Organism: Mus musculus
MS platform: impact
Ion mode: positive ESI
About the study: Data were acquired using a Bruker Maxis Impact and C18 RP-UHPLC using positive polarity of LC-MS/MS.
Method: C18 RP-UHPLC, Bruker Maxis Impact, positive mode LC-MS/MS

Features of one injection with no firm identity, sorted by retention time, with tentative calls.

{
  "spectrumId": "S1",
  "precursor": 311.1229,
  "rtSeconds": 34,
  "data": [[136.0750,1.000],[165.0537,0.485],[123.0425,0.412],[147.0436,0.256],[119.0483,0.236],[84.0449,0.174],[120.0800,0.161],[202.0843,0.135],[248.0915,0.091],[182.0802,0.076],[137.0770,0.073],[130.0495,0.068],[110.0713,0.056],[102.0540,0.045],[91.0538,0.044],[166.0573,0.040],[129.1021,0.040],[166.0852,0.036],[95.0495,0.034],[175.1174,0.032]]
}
Likely Glutamyltyrosine, NC(CCC(=O)NC(Cc1ccc(O)cc1)C(=O)O)C(=O)O (C14H18N2O6, [M+H]+). Class: Carboxylic acids and derivatives. (p = 0.87).
Chance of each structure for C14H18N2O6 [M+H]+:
  Glutamyltyrosine, NC(CCC(=O)NC(Cc1ccc(O)cc1)C(=O)O)C(=O)O: 0.87
  not listed: 0.13
Annotated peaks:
  84.0449: C4H6NO+
  91.0538: C7H7+ benzyl/tropylium
  102.0540: C4H8NO2+ (piece *CCC(N)C(=O)O)
  119.0483: C8H7O+
  123.0425: C7H7O2+
  130.0495: C5H8NO3+ (piece *C(=O)CCC(N)C(=O)O)
  136.0750: C8H10NO+ tyrosine immonium
  147.0436: C9H7O2+
  165.0537: C9H9O3+ (piece *C(Cc1ccc(O)cc1)C(=O)O)
  182.0802: C9H12NO3+ (piece *NC(Cc1ccc(O)cc1)C(=O)O)
  202.0843: C12H12NO2+
  248.0915: C13H14NO4+

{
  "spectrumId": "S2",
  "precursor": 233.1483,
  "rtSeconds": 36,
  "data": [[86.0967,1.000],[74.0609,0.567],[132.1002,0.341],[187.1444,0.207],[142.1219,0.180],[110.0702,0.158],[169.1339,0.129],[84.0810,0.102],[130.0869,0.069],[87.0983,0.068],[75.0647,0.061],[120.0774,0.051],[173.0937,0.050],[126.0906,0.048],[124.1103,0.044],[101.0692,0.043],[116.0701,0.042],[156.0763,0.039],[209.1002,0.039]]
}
Ion formula probably C10H21N2O4+. A better scan would help confirm this.

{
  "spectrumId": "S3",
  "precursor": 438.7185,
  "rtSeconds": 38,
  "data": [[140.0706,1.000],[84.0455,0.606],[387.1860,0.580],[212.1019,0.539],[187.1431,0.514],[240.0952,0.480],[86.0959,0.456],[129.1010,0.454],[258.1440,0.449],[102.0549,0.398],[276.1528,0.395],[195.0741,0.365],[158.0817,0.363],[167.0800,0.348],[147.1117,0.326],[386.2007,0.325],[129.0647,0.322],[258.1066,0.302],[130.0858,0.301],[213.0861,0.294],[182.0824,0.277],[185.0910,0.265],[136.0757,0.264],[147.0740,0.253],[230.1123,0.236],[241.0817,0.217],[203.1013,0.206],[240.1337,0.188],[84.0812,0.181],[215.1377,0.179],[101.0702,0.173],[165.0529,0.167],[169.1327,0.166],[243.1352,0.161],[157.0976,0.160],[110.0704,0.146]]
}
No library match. No confident formula. By mass alone: 169.1327 C9H17N2O+, 140.0706 C7H10NO2+, 136.0757 C8H10NO+, 130.0858 C6H12NO2+, 129.0647 C5H9N2O2+, 110.0704 C5H8N3+, 102.0549 C4H8NO2+, 101.0702 C4H9N2O+, 86.0959 C5H12N+. Possible markers: 136.0757 (tyrosine immonium), 86.0959 (leucine or isoleucine immonium).

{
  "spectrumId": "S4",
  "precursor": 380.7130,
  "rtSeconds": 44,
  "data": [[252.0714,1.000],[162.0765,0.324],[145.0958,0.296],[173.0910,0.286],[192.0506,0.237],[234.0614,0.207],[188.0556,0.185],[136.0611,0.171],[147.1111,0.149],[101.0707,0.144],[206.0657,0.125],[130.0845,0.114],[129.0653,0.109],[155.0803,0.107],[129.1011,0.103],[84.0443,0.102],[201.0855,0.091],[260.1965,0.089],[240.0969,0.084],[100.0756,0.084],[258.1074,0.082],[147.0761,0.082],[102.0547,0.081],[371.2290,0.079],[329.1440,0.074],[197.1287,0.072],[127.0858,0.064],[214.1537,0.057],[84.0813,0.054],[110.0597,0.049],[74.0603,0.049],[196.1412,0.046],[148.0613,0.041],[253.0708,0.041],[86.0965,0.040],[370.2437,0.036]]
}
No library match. No confident formula. By mass alone: 173.0910 C7H13N2O3+, 162.0765 C7H8N5+, 145.0958 C6H13N2O2+, 136.0611 C5H6N5+, 129.0653 C5H9N2O2+, 102.0547 C4H8NO2+, 101.0707 C4H9N2O+, 100.0756 C5H10NO+, 84.0443 C4H6NO+. Possible markers: 136.0611 (protonated adenine).

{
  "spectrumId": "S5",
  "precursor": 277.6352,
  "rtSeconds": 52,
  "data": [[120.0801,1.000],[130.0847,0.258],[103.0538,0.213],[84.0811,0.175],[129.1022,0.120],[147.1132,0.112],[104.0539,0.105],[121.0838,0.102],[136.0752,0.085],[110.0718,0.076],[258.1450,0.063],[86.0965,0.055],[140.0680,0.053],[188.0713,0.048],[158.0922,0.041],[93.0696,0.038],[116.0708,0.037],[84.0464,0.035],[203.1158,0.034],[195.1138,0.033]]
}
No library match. No confident formula.

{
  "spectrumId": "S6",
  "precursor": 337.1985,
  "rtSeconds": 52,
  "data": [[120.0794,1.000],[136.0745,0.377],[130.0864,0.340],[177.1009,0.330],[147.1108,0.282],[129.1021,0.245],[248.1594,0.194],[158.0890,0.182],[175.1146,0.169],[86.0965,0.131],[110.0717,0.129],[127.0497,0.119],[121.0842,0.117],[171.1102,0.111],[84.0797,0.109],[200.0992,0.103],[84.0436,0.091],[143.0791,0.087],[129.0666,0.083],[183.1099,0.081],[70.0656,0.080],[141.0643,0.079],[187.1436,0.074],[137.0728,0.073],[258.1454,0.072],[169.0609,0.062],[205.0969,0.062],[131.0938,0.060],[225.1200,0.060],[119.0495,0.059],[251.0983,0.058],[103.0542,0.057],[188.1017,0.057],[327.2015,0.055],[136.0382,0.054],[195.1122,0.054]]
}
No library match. No confident formula. By mass alone: 130.0864 C6H12NO2+, 127.0497 C5H7N2O2+, 103.0542 C8H7+, 86.0965 C5H12N+, 84.0797 C5H10N+, 84.0436 C4H6NO+.

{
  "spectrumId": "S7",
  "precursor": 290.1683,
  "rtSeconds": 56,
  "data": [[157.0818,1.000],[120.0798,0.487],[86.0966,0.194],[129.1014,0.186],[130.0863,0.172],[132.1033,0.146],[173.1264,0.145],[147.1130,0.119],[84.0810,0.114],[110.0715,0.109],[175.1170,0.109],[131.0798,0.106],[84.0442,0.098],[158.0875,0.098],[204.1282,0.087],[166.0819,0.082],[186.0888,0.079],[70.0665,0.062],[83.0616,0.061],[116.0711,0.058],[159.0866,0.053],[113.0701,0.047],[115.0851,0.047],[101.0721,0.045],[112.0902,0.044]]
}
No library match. No confident formula. By mass alone: 86.0966 C5H12N+, 84.0810 C5H10N+, 84.0442 C4H6NO+. Possible markers: 86.0966 (leucine or isoleucine immonium).

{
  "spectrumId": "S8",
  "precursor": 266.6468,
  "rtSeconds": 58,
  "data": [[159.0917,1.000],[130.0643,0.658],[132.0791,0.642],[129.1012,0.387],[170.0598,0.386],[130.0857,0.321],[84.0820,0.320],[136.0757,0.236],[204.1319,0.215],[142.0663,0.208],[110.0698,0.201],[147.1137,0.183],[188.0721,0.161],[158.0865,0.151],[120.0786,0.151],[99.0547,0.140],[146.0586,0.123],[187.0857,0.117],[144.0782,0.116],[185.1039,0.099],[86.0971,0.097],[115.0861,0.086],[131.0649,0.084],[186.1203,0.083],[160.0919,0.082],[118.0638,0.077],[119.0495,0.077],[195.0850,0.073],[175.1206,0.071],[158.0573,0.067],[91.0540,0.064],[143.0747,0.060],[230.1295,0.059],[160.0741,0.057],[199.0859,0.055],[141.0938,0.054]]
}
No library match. No confident formula.

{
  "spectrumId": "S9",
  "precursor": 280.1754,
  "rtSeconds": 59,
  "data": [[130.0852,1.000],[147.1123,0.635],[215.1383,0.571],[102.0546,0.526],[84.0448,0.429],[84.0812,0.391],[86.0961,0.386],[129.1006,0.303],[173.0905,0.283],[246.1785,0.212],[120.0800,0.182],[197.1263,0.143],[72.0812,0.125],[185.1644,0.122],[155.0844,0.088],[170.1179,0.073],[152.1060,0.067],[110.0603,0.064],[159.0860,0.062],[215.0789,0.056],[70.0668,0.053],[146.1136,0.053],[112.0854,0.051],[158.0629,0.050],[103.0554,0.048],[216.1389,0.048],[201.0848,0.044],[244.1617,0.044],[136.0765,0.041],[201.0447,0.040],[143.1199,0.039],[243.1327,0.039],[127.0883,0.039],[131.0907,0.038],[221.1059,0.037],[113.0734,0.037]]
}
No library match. No confident formula. By mass alone: 155.0844 C12H11+, 102.0546 C4H8NO2+, 86.0961 C5H12N+, 72.0812 C4H10N+. Possible markers: 86.0961 (leucine or isoleucine immonium).

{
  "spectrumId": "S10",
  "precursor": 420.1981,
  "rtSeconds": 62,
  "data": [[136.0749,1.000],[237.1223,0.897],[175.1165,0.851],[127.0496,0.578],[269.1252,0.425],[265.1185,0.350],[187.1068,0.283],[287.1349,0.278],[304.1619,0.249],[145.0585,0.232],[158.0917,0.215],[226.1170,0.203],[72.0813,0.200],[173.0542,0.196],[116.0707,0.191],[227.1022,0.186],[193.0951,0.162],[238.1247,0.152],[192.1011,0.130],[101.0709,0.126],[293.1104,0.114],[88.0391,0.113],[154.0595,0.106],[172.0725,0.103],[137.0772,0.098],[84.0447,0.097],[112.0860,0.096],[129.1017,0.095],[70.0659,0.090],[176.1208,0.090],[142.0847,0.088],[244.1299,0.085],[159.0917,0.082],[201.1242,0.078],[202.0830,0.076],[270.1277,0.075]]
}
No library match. No confident formula. By mass alone: 173.0542 C6H9N2O4+, 158.0917 C6H12N3O2+, 127.0496 C5H7N2O2+, 116.0707 C5H10NO2+, 112.0860 C5H10N3+, 101.0709 C4H9N2O+, 88.0391 C3H6NO2+, 84.0447 C4H6NO+.

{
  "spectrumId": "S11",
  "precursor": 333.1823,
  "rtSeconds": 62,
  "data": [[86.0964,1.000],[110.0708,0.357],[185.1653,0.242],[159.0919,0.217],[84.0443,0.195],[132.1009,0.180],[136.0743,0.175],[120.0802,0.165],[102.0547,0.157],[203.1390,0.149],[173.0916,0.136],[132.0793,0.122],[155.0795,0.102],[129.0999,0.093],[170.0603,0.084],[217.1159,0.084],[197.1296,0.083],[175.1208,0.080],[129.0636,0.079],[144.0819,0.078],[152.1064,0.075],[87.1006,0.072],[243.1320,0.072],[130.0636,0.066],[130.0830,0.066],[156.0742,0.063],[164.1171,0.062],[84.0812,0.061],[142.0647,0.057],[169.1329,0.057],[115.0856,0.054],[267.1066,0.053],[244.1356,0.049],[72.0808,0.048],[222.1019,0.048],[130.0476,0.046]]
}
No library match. No confident formula. By mass alone: 169.1329 C9H17N2O+, 164.1171 C9H14N3+, 152.1064 C9H14NO+, 142.0647 C10H8N+, 115.0856 C5H11N2O+, 110.0708 C5H8N3+, 102.0547 C4H8NO2+, 86.0964 C5H12N+, 84.0443 C4H6NO+. Possible markers: 110.0708 (histidine immonium), 86.0964 (leucine or isoleucine immonium), 84.0443 (glutamate or glutamine fragment).

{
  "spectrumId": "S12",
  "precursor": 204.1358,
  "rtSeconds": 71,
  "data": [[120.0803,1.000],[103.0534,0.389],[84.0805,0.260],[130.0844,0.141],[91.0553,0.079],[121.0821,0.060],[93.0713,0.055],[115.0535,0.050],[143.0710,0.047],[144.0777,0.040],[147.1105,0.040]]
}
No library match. No confident formula. By mass alone: 103.0534 C8H7+, 84.0805 C5H10N+. Possible markers: 84.0805 (lysine or pipecolate immonium).

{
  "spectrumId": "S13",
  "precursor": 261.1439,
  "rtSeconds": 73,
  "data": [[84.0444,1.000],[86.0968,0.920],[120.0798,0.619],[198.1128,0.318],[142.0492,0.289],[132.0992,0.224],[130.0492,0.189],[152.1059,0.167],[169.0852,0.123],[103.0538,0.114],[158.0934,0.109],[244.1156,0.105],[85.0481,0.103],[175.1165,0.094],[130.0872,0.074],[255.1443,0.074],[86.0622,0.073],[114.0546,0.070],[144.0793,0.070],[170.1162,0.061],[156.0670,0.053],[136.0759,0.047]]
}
[M+H]+ of C11H20N2O5; probably gamma-Glutamylleucine, CC(C)CC(NC(=O)CCC(N)C(=O)O)C(=O)O or a near isomer. (p = 0.88).
Chance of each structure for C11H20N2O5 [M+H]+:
  gamma-Glutamylleucine, CC(C)CC(NC(=O)CCC(N)C(=O)O)C(=O)O: 0.46
  gamma-Glu-Ile, CCC(C)C(NC(=O)CCC(N)C(=O)O)C(=O)O: 0.05
  CC(C)CC(NC(CCC(N)=O)C(=O)O)C(=O)O: 0.04
  Glu-Leu, CC(C)CC(NC(=O)C(N)CCC(=O)O)C(=O)O: 0.03
  not listed: 0.42
Annotated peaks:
  84.0444: C4H6NO+
  86.0968: C5H12N+
  103.0538: C8H7+
  114.0546: C5H8NO2+
  130.0492: C5H8NO3+
  136.0759: C8H10NO+
  142.0492: C6H8NO3+
  144.0793: C10H10N+
  152.1059: C9H14NO+
  169.0852: C9H13O3+
  170.1162: C9H16NO2+
  244.1156: C11H18NO5+

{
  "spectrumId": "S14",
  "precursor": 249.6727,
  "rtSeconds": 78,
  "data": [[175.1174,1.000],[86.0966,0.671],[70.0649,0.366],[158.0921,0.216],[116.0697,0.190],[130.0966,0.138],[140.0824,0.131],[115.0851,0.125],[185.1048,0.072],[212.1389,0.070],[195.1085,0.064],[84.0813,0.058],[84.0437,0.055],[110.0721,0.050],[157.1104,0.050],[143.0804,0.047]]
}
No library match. No confident formula.

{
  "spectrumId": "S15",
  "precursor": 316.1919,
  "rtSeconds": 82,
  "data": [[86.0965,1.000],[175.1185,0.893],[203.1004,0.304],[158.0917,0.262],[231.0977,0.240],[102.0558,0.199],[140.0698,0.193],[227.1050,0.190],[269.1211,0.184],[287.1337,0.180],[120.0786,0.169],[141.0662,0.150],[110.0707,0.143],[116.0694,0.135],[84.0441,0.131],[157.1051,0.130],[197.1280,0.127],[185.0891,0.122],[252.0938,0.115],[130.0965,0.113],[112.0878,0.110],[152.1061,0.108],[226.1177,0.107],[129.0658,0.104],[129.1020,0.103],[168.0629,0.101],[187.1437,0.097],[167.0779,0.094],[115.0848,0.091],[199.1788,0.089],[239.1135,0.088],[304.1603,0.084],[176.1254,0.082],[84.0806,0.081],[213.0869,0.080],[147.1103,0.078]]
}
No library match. No confident formula. By mass alone: 140.0698 C7H10NO2+, 116.0694 C5H10NO2+, 110.0707 C5H8N3+, 86.0965 C5H12N+, 84.0806 C5H10N+, 84.0441 C4H6NO+. Possible markers: 86.0965 (leucine or isoleucine immonium).

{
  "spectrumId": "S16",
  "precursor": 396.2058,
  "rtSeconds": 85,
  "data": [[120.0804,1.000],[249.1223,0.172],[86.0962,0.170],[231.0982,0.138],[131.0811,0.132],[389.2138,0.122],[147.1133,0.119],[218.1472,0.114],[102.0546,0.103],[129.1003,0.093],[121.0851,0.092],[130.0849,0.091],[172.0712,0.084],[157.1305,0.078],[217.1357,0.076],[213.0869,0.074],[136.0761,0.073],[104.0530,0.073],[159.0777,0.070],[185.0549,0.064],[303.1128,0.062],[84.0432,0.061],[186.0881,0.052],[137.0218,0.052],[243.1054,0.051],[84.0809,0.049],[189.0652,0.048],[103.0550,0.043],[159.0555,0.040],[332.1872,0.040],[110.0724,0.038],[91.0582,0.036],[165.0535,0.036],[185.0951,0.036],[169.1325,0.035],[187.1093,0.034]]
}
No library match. No confident formula. By mass alone: 131.0811 C5H11N2O2+, 102.0546 C4H8NO2+, 86.0962 C5H12N+, 84.0432 C4H6NO+. Possible markers: 86.0962 (leucine or isoleucine immonium).
